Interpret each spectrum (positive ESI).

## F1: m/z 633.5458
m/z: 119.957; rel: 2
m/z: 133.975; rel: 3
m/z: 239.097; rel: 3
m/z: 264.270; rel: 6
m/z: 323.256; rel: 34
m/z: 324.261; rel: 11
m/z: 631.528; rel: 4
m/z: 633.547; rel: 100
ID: Ion formula probably C40H73O5+. This scan alone may not settle the call. Elutes at 11.6 min.

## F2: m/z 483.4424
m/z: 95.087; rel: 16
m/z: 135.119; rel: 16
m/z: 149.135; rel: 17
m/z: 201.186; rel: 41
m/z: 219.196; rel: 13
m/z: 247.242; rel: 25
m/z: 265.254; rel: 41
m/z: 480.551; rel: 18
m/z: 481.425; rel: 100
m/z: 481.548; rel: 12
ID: Ion C30H59O4+, likely [M+H]+ of C30H58O4; structure open. Elutes at 10.6 min.

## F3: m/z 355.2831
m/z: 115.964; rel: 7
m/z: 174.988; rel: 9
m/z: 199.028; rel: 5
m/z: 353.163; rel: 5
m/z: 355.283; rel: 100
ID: Ion formula probably C21H39O4+. Elutes at 12.0 min.

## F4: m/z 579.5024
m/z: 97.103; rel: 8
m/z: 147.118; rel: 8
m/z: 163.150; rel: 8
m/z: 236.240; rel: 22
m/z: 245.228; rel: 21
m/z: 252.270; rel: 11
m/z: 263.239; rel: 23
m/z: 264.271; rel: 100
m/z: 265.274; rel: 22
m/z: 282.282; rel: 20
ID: Ion formula probably C36H67O5+. This scan alone may not settle the call. Much of the strong signal is not assigned to this ion. Elutes at 9.9 min.

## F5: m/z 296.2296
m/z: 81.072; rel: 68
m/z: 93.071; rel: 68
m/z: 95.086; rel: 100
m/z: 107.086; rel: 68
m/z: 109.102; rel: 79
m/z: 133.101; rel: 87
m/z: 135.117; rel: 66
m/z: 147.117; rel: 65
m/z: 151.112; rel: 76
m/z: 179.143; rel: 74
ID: A weak lead: FA 18:3;O, C18H30O3, [M+H]+. The selected precursor is its M+1 isotope peak. Elutes at 6.7 min.

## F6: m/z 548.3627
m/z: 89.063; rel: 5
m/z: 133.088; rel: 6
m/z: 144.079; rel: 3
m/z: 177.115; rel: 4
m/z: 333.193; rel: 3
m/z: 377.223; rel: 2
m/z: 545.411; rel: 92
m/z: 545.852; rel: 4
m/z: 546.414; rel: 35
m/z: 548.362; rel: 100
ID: Ion formula probably C24H54NO12+. This spectrum alone may not be enough to confirm it. Much of the strong signal is not assigned to this ion. Elutes at 7.8 min.

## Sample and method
Sample origin: Homo sapiens
MS platform: maXis
Preparation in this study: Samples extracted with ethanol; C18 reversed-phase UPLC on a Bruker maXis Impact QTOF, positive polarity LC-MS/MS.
Material: feces
Clinical group: healthy late preterm infant
Method: C18 RP-UPLC maXis Impact positive mode
MassIVE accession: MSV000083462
